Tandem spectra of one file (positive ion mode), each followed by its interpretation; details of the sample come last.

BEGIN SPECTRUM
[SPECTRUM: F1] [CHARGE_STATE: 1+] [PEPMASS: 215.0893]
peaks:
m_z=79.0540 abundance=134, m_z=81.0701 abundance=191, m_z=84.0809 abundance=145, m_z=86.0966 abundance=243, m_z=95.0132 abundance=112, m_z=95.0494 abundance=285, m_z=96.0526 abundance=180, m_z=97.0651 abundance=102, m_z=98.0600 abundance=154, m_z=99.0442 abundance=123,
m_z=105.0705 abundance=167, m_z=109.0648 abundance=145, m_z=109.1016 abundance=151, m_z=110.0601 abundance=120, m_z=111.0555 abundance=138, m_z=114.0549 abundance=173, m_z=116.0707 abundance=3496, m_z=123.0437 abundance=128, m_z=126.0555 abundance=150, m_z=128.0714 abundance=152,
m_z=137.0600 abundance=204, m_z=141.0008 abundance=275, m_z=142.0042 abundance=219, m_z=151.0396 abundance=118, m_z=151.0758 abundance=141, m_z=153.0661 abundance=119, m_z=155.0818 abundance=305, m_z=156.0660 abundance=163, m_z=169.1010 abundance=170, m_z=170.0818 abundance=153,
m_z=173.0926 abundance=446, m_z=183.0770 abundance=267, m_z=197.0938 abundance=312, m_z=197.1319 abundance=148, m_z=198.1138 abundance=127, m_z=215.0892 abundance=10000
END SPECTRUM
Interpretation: Ion formula probably C8H16NaO5+. This scan alone may not settle the call. Eluted at 1.3 min.

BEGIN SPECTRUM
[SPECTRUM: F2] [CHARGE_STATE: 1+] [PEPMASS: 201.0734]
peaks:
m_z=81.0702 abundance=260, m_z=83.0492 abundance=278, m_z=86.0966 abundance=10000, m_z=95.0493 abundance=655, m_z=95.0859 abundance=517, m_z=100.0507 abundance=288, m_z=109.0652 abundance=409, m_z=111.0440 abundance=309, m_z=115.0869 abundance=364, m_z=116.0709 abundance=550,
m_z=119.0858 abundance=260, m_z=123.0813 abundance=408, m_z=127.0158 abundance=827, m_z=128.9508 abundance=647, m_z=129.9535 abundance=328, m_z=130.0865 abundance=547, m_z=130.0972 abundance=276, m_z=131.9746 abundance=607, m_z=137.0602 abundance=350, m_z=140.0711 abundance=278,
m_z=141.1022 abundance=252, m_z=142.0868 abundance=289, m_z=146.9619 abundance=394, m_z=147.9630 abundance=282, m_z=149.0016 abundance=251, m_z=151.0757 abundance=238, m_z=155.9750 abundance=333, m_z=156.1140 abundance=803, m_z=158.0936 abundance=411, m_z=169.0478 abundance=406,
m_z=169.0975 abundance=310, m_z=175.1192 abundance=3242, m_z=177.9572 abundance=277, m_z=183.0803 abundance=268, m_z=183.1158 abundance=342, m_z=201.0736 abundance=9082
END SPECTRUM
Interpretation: No confident formula. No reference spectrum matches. Eluted at 1.3 min.

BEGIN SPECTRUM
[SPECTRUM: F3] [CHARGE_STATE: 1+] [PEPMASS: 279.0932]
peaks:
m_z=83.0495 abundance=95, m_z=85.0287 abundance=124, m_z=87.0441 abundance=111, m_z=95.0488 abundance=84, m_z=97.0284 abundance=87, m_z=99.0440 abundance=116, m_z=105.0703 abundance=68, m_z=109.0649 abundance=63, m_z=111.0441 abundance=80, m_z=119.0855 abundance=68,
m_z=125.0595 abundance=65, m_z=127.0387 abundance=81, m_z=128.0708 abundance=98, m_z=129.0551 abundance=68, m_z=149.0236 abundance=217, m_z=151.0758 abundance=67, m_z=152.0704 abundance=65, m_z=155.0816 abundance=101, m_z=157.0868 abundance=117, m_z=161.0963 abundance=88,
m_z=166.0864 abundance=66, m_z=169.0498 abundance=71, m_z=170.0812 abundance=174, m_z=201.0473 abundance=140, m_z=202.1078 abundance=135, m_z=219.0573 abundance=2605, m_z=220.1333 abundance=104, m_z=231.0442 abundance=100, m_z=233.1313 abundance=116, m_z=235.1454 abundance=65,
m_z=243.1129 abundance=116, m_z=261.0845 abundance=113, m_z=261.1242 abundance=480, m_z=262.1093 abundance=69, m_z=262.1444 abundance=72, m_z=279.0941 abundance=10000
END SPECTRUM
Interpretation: Ion formula probably C18H16OP+. Eluted at 1.3 min.

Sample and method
Source given for the study: environmental samples
Acquired on: Q Exactive
Preparation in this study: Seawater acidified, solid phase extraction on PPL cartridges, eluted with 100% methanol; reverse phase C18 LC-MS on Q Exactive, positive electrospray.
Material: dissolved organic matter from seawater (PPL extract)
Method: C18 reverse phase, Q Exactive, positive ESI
Extract: solid phase extraction (PPL), methanol
Title: Lab ETNP 2017 and 2018
